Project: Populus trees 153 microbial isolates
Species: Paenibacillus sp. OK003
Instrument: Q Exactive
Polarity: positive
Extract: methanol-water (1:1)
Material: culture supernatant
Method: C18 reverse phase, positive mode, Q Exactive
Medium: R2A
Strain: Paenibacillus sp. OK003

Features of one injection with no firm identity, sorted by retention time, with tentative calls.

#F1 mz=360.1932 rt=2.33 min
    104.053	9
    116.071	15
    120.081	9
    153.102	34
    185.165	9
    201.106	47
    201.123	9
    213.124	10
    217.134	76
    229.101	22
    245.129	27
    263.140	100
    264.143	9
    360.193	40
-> Best ion formula, uncertain: C19H26N3O4+. A better scan would help confirm this. (p = 0.67).
Structure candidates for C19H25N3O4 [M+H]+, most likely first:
Pro-Phe-Pro, O=C(NC(Cc1ccccc1)C(=O)N1CCCC1C(=O)O)C1CCCN1, p=0.28
something else, p=0.72
Assigned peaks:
116.071 C5H10NO2+
153.102 C8H13N2O+
185.165 C10H21N2O+
201.123 C9H17N2O3+
213.124 C10H17N2O3+
217.134 C13H17N2O+
229.101 C18H13+
245.129 C14H17N2O2+
263.140 C14H19N2O3+
360.193 C19H26N3O4+ (precursor)

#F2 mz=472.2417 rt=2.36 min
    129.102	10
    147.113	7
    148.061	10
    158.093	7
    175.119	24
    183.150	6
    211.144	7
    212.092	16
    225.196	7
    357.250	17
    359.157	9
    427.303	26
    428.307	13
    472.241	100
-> Best ion formula, uncertain: C20H34N5O8+. A better scan would help confirm this. (p = 0.81).
Assigned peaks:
147.113 C6H15N2O2+
148.061 C5H10NO4+
158.093 C6H12N3O2+
175.119 C6H15N4O2+
183.150 C10H19N2O+
211.144 C11H19N2O2+
212.092 C10H14NO4+
225.196 C13H25N2O+
357.250 C17H33N4O4+
359.157 C14H23N4O7+
472.241 C20H34N5O8+ (precursor)

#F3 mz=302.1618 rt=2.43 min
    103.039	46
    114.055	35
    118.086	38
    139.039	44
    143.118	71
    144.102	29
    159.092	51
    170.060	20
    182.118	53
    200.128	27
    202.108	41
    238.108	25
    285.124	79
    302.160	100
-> By mass alone: 159.092 C10H11N2+, 144.102 C7H14NO2+, 143.118 C7H15N2O+, 139.039 C7H7O3+, 118.086 C5H12NO2+, 114.055 C5H8NO2+, 103.039 C4H7O3+. Possible markers: 159.092 (tryptophan immonium).

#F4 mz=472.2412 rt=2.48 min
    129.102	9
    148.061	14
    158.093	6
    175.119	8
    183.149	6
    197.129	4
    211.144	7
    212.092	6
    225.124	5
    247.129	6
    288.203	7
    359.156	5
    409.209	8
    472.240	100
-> Best ion formula, uncertain: C20H34N5O8+. A better scan would help confirm this. (p = 0.74).
Assigned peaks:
148.061 C5H10NO4+
158.093 C6H12N3O2+
175.119 C6H15N4O2+
183.149 C10H19N2O+
197.129 C10H17N2O2+
211.144 C11H19N2O2+
212.092 C10H14NO4+
225.124 C11H17N2O3+
247.129 C10H19N2O5+
288.203 C12H26N5O3+
359.156 C14H23N4O7+
409.209 C19H29N4O6+
472.240 C20H34N5O8+ (precursor)

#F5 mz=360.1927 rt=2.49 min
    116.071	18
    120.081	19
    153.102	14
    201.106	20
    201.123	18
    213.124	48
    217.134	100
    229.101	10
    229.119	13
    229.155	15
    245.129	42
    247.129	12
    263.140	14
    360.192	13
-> [M+H]+ of C19H25N3O4; probably Phe-Pro-Pro, NC(Cc1ccccc1)C(=O)N1CCCC1C(=O)N1CCCC1C(=O)O or a near isomer. Class: Polypeptides. (p = 0.74).
Structure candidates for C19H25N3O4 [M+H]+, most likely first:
Phe-Pro-Pro, NC(Cc1ccccc1)C(=O)N1CCCC1C(=O)N1CCCC1C(=O)O, p=0.74
Pro-Phe-Pro, O=C(NC(Cc1ccccc1)C(=O)N1CCCC1C(=O)O)C1CCCN1, p=0.06
something else, p=0.20
Assigned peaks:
116.071 C5H10NO2+
153.102 C8H13N2O+
201.123 C9H17N2O3+
213.124 C10H17N2O3+
217.134 C13H17N2O+
229.101 C18H13+
229.119 C10H17N2O4+
229.155 C11H21N2O3+
245.129 C14H17N2O2+
263.140 C14H19N2O3+
360.192 C19H26N3O4+ (precursor)

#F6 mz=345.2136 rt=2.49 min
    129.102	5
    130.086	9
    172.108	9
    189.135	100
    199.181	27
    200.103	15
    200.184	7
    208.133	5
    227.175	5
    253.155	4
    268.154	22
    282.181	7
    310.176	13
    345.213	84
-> Best ion formula, uncertain: C15H29N4O5+. (p = 0.55).
Assigned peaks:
130.086 C6H12NO2+
172.108 C7H14N3O2+
189.135 C7H17N4O2+
199.181 C11H23N2O+
200.103 C8H14N3O3+
208.133 C12H18NO2+
227.175 C12H23N2O2+
253.155 C13H21N2O3+
268.154 C14H22NO4+
282.181 C14H24N3O3+
310.176 C15H24N3O4+
345.213 C15H29N4O5+ (precursor)

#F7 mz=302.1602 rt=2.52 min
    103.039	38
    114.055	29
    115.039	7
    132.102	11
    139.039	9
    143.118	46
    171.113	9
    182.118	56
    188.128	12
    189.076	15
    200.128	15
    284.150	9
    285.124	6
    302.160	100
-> Best ion formula, uncertain: C14H24NO6+. (p = 0.76).
Assigned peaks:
103.039 C4H7O3+
114.055 C5H8NO2+
115.039 C5H7O3+
132.102 C6H14NO2+
139.039 C7H7O3+
182.118 C10H16NO2+
188.128 C9H18NO3+
189.076 C8H13O5+
200.128 C10H18NO3+
284.150 C14H22NO5+
302.160 C14H24NO6+ (precursor)

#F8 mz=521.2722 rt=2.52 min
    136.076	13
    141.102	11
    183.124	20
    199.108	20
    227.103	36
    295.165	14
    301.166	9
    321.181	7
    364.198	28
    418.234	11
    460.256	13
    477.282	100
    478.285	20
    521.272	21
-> Best ion formula, uncertain: C24H37N6O7+. (p = 0.60).
Assigned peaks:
136.076 C8H10NO+
141.102 C7H13N2O+
183.124 C8H15N4O+
199.108 C9H15N2O3+
227.103 C10H15N2O4+
295.165 C15H23N2O4+
321.181 C17H25N2O4+
364.198 C17H26N5O4+
418.234 C22H32N3O5+
460.256 C23H34N5O5+
477.282 C23H37N6O5+
521.272 C24H37N6O7+ (precursor)

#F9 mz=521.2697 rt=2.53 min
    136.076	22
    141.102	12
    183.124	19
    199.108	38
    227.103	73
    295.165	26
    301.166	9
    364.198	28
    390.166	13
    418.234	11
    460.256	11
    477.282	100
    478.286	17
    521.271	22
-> Best ion formula, uncertain: C23H41N2O11+. A better scan would help confirm this. (p = 0.59).
Assigned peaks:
136.076 C8H10NO+
141.102 C7H13N2O+
199.108 C9H15N2O3+
227.103 C10H15N2O4+
295.165 C15H23N2O4+
364.198 C16H30NO8+
460.256 C22H38NO9+
477.282 C22H41N2O9+
521.271 C23H41N2O11+ (precursor)

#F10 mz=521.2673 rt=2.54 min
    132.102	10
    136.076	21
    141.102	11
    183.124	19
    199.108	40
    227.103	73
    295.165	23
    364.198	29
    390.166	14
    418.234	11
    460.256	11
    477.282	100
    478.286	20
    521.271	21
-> By mass alone: 141.102 C7H13N2O+, 136.076 C8H10NO+, 132.102 C6H14NO2+. Possible markers: 136.076 (tyrosine immonium).

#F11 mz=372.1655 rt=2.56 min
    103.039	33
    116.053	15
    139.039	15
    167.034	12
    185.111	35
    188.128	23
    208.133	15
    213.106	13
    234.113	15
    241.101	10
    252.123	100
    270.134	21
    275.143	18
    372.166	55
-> C17H26NO8+; most likely C17H25NO8 as [M+H]+. No structure assigned. A better scan would help confirm this. (p = 0.86).
Assigned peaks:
103.039 C4H7O3+
139.039 C7H7O3+
167.034 C8H7O4+
188.128 C9H18NO3+
208.133 C12H18NO2+
234.113 C13H16NO3+
252.123 C13H18NO4+
270.134 C13H20NO5+
372.166 C17H26NO8+ (precursor)

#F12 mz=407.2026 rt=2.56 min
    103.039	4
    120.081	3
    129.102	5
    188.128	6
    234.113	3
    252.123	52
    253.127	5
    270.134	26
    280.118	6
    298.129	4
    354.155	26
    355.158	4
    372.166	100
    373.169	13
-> Best ion formula, uncertain: C17H31N2O9+. This ion alone may not settle the call. (p = 0.85).
Assigned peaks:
188.128 C9H18NO3+
270.134 C13H20NO5+
280.118 C14H18NO5+
298.129 C14H20NO6+
354.155 C17H24NO7+
372.166 C17H26NO8+

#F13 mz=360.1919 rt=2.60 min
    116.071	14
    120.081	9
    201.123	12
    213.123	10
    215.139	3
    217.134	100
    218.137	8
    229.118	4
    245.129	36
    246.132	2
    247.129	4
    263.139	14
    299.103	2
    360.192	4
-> [M+H]+ of C19H25N3O4; probably Pro-Phe-Pro, O=C(NC(Cc1ccccc1)C(=O)N1CCCC1C(=O)O)C1CCCN1 or a near isomer. Class: Polypeptides. (p = 0.73).
Structure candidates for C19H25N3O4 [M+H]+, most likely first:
Pro-Phe-Pro, O=C(NC(Cc1ccccc1)C(=O)N1CCCC1C(=O)O)C1CCCN1, p=0.73
Phe-Pro-Pro, NC(Cc1ccccc1)C(=O)N1CCCC1C(=O)N1CCCC1C(=O)O, p=0.08
something else, p=0.19
Assigned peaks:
116.071 C5H10NO2+
201.123 C9H17N2O3+
213.123 C10H17N2O3+
217.134 C13H17N2O+
229.118 C10H17N2O4+
245.129 C14H17N2O2+
263.139 C14H19N2O3+
360.192 C19H26N3O4+ (precursor)

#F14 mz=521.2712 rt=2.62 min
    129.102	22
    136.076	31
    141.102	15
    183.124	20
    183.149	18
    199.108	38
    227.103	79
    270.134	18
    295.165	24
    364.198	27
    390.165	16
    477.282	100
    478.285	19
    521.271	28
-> C23H41N2O11+; most likely C23H40N2O11 as [M+H]+. No structure assigned. A better scan would help confirm this. (p = 0.71).
Assigned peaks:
136.076 C8H10NO+
141.102 C7H13N2O+
183.149 C10H19N2O+
199.108 C9H15N2O3+
227.103 C10H15N2O4+
270.134 C13H20NO5+
295.165 C15H23N2O4+
364.198 C16H30NO8+
477.282 C22H41N2O9+
521.271 C23H41N2O11+ (precursor)

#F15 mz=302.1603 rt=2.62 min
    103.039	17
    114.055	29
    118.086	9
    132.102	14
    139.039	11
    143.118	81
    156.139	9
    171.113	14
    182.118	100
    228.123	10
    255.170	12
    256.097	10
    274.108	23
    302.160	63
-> C14H24NO6+; most likely C14H23NO6 as [M+H]+. No structure assigned. (p = 0.82).
Assigned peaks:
103.039 C4H7O3+
114.055 C5H8NO2+
118.086 C5H12NO2+
132.102 C6H14NO2+
139.039 C7H7O3+
156.139 C9H18NO+
182.118 C10H16NO2+
228.123 C11H18NO4+
302.160 C14H24NO6+ (precursor)

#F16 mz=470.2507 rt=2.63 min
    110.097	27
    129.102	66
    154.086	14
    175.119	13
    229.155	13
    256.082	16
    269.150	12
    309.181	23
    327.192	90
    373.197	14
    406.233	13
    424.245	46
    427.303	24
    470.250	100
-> Neutral losses: CH2O2 to 424.245. By mass alone: 154.086 C8H12NO2+, 110.097 C7H12N+. Tentative formulas, best first: C22H36N3O8+ (score 0.38, explains 83%).

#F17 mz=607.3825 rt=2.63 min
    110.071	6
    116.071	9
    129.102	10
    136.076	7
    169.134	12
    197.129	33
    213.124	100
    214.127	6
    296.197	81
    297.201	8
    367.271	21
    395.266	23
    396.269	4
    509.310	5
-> Tentatively CC(C)C(NC(=O)C1CCCN1)C(=O)NC(C(=O)NC(C(=O)N1CCCC1C(=O)N1CCCC1C(=O)O)C(C)C)C(C)C or a related isomer (C30H50N6O7, [M+H]+). Class: Polypeptides. (p = 0.64).
Structure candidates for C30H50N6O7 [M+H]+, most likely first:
CC(C)C(NC(=O)C1CCCN1)C(=O)NC(C(=O)NC(C(=O)N1CCCC1C(=O)N1CCCC1C(=O)O)C(C)C)C(C)C, p=0.64
CC(C)C(N)C(=O)N1CCCC1C(=O)NC(C(=O)NC(C(=O)N1CCCC1C(=O)N1CCCC1C(=O)O)C(C)C)C(C)C (in silico), p=0.04
something else, p=0.32
Assigned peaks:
110.071 C5H8N3+
116.071 C5H10NO2+
136.076 C8H10NO+
169.134 C9H17N2O+
197.129 C10H17N2O2+
213.124 C10H17N2O3+
296.197 C15H26N3O3+
395.266 C20H35N4O4+

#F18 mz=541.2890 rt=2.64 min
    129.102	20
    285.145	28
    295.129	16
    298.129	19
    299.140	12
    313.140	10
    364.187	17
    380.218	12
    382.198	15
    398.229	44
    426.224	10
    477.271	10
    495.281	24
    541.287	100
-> Best ion formula, uncertain: C25H41N4O9+. (p = 0.53).
Assigned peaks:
285.145 C13H21N2O5+
295.129 C14H19N2O5+
298.129 C14H20NO6+
313.140 C14H21N2O6+
364.187 C18H26N3O5+
380.218 C19H30N3O5+
382.198 C18H28N3O6+
398.229 C19H32N3O6+
426.224 C20H32N3O7+
477.271 C24H37N4O6+
495.281 C24H39N4O7+
541.287 C25H41N4O9+ (precursor)

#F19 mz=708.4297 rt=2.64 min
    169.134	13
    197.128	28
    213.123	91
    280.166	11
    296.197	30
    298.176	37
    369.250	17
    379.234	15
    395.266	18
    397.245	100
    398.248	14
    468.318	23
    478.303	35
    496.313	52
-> [M+H]+ of C34H57N7O9; probably CC(C)C(NC(=O)C(NC(=O)C1CCCN1C(=O)C(N)C(C)O)C(C)C)C(=O)NC(C(=O)N1CCCC1C(=O)N1CCCC1C(=O)O)C(C)C or a near isomer. Class: Polypeptides. (p = 0.80).
Structure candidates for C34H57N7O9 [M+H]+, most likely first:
CC(C)C(NC(=O)C(NC(=O)C1CCCN1C(=O)C(N)C(C)O)C(C)C)C(=O)NC(C(=O)N1CCCC1C(=O)N1CCCC1C(=O)O)C(C)C, p=0.80
something else, p=0.20
Assigned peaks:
169.134 C9H17N2O+
197.128 C10H17N2O2+
213.123 C10H17N2O3+
280.166 C14H22N3O3+
296.197 C15H26N3O3+
298.176 C14H24N3O4+
496.313 C24H42N5O6+

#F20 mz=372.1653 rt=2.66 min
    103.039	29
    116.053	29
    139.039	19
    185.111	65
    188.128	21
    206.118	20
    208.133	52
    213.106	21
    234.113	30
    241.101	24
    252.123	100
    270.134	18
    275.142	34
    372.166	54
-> C17H26NO8+; most likely C17H25NO8 as [M+H]+. No structure assigned. A better scan would help confirm this. (p = 0.89).
Assigned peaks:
103.039 C4H7O3+
139.039 C7H7O3+
188.128 C9H18NO3+
206.118 C12H16NO2+
208.133 C12H18NO2+
234.113 C13H16NO3+
252.123 C13H18NO4+
270.134 C13H20NO5+
372.166 C17H26NO8+ (precursor)

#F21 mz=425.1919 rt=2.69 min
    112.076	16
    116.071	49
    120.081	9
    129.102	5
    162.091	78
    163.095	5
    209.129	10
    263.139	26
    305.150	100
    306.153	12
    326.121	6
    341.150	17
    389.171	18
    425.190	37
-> C20H29N2O8+; most likely C20H28N2O8 as [M+H]+. No structure assigned. (p = 0.77).
Assigned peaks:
112.076 C6H10NO+
116.071 C5H10NO2+
162.091 C10H12NO+
209.129 C11H17N2O2+
263.139 C14H19N2O3+
305.150 C16H21N2O4+
341.150 C19H21N2O4+
389.171 C20H25N2O6+
425.190 C20H29N2O8+ (precursor)

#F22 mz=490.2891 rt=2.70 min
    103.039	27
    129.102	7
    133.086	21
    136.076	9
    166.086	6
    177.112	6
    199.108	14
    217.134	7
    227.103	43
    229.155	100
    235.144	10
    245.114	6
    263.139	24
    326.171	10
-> By mass alone: 136.076 C8H10NO+, 133.086 C6H13O3+, 103.039 C4H7O3+. Possible markers: 133.086 (polyethylene glycol unit). Tentative formulas, best first: C24H41N3NaO6+ (score 0.14, explains 100%).

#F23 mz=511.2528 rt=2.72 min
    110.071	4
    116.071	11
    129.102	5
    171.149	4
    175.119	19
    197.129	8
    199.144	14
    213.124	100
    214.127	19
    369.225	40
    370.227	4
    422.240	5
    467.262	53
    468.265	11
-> C25H36N4NaO6+; most likely C25H36N4O6 as [M+Na]+. No structure assigned. Class: Polypeptides. This ion alone may not settle the call. (p = 0.81).
Assigned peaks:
110.071 C5H8N3+
116.071 C5H10NO2+
171.149 C9H19N2O+
175.119 C6H15N4O2+
197.129 C10H17N2O2+
199.144 C10H19N2O2+
213.124 C10H17N2O3+
422.240 C23H33N3NaO3+
467.262 C24H36N4NaO4+

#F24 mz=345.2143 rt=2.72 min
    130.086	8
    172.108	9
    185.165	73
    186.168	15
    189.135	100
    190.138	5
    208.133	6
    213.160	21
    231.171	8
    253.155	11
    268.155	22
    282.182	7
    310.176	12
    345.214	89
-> Best ion formula, uncertain: C15H29N4O5+. (p = 0.55).
Assigned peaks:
130.086 C6H12NO2+
172.108 C7H14N3O2+
185.165 C10H21N2O+
189.135 C7H17N4O2+
208.133 C12H18NO2+
213.160 C11H21N2O2+
231.171 C11H23N2O3+
253.155 C13H21N2O3+
268.155 C14H22NO4+
282.182 C14H24N3O3+
310.176 C15H24N3O4+
345.214 C15H29N4O5+ (precursor)

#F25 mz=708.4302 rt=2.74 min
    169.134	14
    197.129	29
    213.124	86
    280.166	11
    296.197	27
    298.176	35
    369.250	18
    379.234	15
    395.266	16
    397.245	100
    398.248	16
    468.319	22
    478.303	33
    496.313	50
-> [M+H]+ of C34H57N7O9; probably CC(C)C(NC(=O)C(NC(=O)C1CCCN1C(=O)C(N)C(C)O)C(C)C)C(=O)NC(C(=O)N1CCCC1C(=O)N1CCCC1C(=O)O)C(C)C or a near isomer. Class: Polypeptides. (p = 0.80).
Structure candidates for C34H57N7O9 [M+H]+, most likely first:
CC(C)C(NC(=O)C(NC(=O)C1CCCN1C(=O)C(N)C(C)O)C(C)C)C(=O)NC(C(=O)N1CCCC1C(=O)N1CCCC1C(=O)O)C(C)C, p=0.80
something else, p=0.20
Assigned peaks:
169.134 C9H17N2O+
197.129 C10H17N2O2+
213.124 C10H17N2O3+
280.166 C14H22N3O3+
296.197 C15H26N3O3+
298.176 C14H24N3O4+
496.313 C24H42N5O6+

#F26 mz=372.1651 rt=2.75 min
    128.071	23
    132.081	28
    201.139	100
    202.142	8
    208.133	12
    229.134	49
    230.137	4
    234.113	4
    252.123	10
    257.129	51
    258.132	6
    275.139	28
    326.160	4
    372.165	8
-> Composition C17H26NO8+; not identified further. A better scan would help confirm this. Some main peaks are unassigned, so the spectrum may be mixed.

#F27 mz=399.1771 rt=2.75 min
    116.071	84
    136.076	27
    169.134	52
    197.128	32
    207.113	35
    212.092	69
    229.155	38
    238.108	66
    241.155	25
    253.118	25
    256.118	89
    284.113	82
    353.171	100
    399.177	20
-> C18H27N2O8+; most likely C18H26N2O8 as [M+H]+. No structure assigned. Class: Carboxylic acids and derivatives. (p = 0.87).
Assigned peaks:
116.071 C5H10NO2+
136.076 C8H10NO+
169.134 C9H17N2O+
197.128 C10H17N2O2+
207.113 C11H15N2O2+
212.092 C10H14NO4+
229.155 C11H21N2O3+
238.108 C12H16NO4+
241.155 C12H21N2O3+
253.118 C12H17N2O4+
256.118 C12H18NO5+
284.113 C13H18NO6+
353.171 C17H25N2O6+
399.177 C18H27N2O8+ (precursor)

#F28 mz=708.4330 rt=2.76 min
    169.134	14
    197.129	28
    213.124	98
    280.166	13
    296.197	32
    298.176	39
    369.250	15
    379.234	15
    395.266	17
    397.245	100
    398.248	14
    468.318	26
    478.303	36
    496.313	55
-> [M+H]+ of C34H57N7O9; probably CC(C)C(NC(=O)C(NC(=O)C1CCCN1C(=O)C(N)C(C)O)C(C)C)C(=O)NC(C(=O)N1CCCC1C(=O)N1CCCC1C(=O)O)C(C)C or a near isomer. Class: Polypeptides. (p = 0.80).
Structure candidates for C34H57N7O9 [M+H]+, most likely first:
CC(C)C(NC(=O)C(NC(=O)C1CCCN1C(=O)C(N)C(C)O)C(C)C)C(=O)NC(C(=O)N1CCCC1C(=O)N1CCCC1C(=O)O)C(C)C, p=0.80
something else, p=0.20
Assigned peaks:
169.134 C9H17N2O+
197.129 C10H17N2O2+
213.124 C10H17N2O3+
280.166 C14H22N3O3+
296.197 C15H26N3O3+
298.176 C14H24N3O4+
496.313 C24H42N5O6+

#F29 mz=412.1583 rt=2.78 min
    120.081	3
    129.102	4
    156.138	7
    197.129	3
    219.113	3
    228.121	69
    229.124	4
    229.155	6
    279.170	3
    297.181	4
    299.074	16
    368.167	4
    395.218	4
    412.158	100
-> Best ion formula, uncertain: C19H26NO9+. A better scan would help confirm this.
